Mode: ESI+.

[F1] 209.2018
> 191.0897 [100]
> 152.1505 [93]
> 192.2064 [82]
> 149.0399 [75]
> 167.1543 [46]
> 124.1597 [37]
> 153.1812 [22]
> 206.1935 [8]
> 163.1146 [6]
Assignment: Likely siloxane background ion. A better scan would help confirm this. Confidence 0.93. Retention time: 32.6 min.

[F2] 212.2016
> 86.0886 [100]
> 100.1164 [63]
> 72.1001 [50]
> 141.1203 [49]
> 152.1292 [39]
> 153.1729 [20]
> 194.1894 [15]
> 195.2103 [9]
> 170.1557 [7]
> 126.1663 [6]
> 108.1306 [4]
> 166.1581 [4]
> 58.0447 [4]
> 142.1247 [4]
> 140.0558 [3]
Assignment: Tentative composition C13H26NO+. Much of the strong signal is not assigned to this ion. Retention time: 32.7 min.

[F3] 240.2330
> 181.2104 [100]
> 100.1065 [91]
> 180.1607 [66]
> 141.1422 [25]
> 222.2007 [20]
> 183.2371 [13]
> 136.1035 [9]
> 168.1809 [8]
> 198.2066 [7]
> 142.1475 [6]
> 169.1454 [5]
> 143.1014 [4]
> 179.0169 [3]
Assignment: Tentative composition C15H30NO+. A better scan would help confirm this. Retention time: 32.8 min.

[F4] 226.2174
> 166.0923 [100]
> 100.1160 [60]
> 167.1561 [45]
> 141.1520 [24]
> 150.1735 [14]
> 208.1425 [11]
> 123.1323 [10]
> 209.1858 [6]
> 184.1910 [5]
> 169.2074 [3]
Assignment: Tentative composition C14H28NO+. A better scan would help confirm this. Retention time: 32.8 min.

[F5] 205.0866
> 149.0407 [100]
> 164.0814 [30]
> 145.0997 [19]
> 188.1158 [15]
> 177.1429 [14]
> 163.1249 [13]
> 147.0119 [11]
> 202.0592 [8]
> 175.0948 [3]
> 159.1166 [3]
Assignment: Tentative composition C12H13O3+. A better scan would help confirm this. Much of the strong signal is not assigned to this ion. Retention time: 32.9 min.

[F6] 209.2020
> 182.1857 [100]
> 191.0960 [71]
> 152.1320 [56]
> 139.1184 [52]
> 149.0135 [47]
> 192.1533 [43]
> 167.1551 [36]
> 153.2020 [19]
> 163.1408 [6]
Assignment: Mass differences fit C3H6 to 167.1551. Fragments with one fitting formula: 167.1551 C10H19N2+. Retention time: 33.0 min.

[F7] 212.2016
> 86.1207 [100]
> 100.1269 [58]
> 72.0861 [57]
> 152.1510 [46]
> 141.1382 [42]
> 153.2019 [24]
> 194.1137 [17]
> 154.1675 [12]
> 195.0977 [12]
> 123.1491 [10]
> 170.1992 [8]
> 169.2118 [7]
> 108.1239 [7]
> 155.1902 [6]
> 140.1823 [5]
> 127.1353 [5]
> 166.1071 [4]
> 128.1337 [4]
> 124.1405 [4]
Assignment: Tentative composition C13H26NO+. A better scan would help confirm this. Much of the strong signal is not assigned to this ion. Retention time: 33.1 min.

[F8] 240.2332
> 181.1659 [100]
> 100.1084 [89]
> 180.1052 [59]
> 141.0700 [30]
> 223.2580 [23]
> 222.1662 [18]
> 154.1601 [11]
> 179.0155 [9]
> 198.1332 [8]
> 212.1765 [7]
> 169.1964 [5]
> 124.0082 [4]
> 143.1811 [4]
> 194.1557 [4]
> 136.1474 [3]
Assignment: Tentative composition C15H30NO+. A better scan would help confirm this. Retention time: 33.2 min.

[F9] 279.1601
> 149.0241 [100] [C8H5O3+]
Assignment: Likely formula C16H22O4 ([M+H]+, ion C16H23O4+). Likely class: Benzene and substituted derivatives. Confidence 0.88. Retention time: 33.2 min.
Possible structures for C16H22O4 [M+H]+ (probability): Dibutyl phthalate, CCCCOC(=O)c1ccccc1C(=O)OCCCC 30%; Diisobutyl phthalate, CC(C)COC(=O)c1ccccc1C(=O)OCC(C)C 5%; Octyl hydrogen phthalate, CCCCCCCCOC(=O)c1ccccc1C(=O)O 4%; other 61%

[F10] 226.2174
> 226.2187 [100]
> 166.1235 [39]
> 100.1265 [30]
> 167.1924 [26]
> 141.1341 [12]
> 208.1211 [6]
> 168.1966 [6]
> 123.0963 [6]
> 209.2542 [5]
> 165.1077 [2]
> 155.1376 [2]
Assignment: Tentative composition C14H28NO+. A better scan would help confirm this. Retention time: 33.2 min.

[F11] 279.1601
> 149.0240 [100] [C8H5O3+]
Assignment: Likely formula C16H22O4 ([M+H]+, ion C16H23O4+). Likely class: Benzene and substituted derivatives. Confidence 0.86. Retention time: 33.4 min.
Possible structures for C16H22O4 [M+H]+ (probability): Octyl hydrogen phthalate, CCCCCCCCOC(=O)c1ccccc1C(=O)O 30%; Diisobutyl phthalate, CC(C)COC(=O)c1ccccc1C(=O)OCC(C)C 5%; Dibutyl phthalate, CCCCOC(=O)c1ccccc1C(=O)OCCCC 5%; other 60%

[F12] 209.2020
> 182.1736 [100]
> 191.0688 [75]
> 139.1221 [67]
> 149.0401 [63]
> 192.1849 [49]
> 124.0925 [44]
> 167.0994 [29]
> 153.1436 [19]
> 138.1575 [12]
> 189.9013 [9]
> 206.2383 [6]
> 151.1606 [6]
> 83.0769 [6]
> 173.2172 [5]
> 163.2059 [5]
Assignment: Tentative composition C13H25N2+. A better scan would help confirm this. Retention time: 33.4 min.

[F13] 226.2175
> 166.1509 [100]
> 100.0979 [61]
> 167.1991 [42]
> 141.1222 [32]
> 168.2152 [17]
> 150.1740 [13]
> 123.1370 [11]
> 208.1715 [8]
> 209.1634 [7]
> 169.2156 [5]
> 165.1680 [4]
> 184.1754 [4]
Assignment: Tentative composition C14H28NO+. A better scan would help confirm this. Retention time: 33.4 min.

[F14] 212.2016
> 86.1102 [100]
> 141.1285 [41] [C9H17O+ loss of C4H9N]
> 152.1144 [33]
> 153.1530 [23]
> 154.1905 [14]
> 195.2292 [10]
> 155.1626 [8]
> 57.9662 [5]
> 169.2180 [5]
> 179.1378 [3]
Assignment: Tentative composition C13H26NO+. A better scan would help confirm this. Confidence 0.80. Retention time: 33.5 min.

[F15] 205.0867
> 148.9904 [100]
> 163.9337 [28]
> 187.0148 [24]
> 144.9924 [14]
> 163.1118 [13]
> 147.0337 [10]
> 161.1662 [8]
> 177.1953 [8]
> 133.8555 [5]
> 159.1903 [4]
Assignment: Tentative composition C12H13O3+. A better scan would help confirm this. Much of the strong signal is not assigned to this ion. Retention time: 33.5 min.

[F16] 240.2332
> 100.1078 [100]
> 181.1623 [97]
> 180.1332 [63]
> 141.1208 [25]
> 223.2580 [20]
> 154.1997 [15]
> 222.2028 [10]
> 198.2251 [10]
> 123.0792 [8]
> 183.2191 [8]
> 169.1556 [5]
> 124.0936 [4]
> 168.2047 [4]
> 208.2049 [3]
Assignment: Tentative composition C15H30NO+. A better scan would help confirm this. Retention time: 33.5 min.

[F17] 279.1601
> 149.0240 [100] [C8H5O3+]
> 279.1563 [6] [precursor]
Assignment: Likely formula C16H22O4 ([M+H]+, ion C16H23O4+). Likely class: Benzene and substituted derivatives. Confidence 0.86. Retention time: 33.6 min.
Possible structures for C16H22O4 [M+H]+ (probability): Octyl hydrogen phthalate, CCCCCCCCOC(=O)c1ccccc1C(=O)O 30%; Diisobutyl phthalate, CC(C)COC(=O)c1ccccc1C(=O)OCC(C)C 5%; Dibutyl phthalate, CCCCOC(=O)c1ccccc1C(=O)OCCCC 4%; other 61%

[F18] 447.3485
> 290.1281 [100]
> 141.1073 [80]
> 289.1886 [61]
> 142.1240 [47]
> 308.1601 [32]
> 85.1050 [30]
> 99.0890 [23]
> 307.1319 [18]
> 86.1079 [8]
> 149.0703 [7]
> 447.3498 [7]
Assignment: Tentative composition C28H47O4+. A better scan would help confirm this. Much of the strong signal is not assigned to this ion. Retention time: 33.6 min.

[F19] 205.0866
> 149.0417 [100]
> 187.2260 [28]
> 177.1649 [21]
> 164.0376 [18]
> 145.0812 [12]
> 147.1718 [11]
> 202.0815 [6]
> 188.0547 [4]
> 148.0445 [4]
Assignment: Tentative composition C12H13O3+. A better scan would help confirm this. Much of the strong signal is not assigned to this ion. Retention time: 33.7 min.

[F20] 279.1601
> 149.0240 [100] [C8H5O3+]
> 279.1569 [5] [precursor]
Assignment: Likely formula C16H22O4 ([M+H]+, ion C16H23O4+). Likely class: Benzene and substituted derivatives. Confidence 0.86. Retention time: 33.7 min.
Possible structures for C16H22O4 [M+H]+ (probability): Octyl hydrogen phthalate, CCCCCCCCOC(=O)c1ccccc1C(=O)O 30%; Diisobutyl phthalate, CC(C)COC(=O)c1ccccc1C(=O)OCC(C)C 5%; Dibutyl phthalate, CCCCOC(=O)c1ccccc1C(=O)OCCCC 4%; other 61%

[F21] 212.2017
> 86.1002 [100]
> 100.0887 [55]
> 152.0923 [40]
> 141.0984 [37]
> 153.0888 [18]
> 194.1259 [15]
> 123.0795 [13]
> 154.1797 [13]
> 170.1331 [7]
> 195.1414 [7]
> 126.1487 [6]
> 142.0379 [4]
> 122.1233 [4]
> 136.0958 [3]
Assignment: Tentative composition C13H26NO+. A better scan would help confirm this. Retention time: 33.8 min.

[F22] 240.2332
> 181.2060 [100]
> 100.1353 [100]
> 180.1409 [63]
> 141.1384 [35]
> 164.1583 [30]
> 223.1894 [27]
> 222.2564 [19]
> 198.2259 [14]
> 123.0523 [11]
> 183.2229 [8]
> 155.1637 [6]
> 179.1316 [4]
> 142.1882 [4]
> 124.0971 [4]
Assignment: Tentative composition C15H30NO+. A better scan would help confirm this. Retention time: 33.9 min.

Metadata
Acquired on: LTQ Velos ETD
Run type: pooled QC
Method: LC-MS/MS lipidomics, positive mode
Dataset: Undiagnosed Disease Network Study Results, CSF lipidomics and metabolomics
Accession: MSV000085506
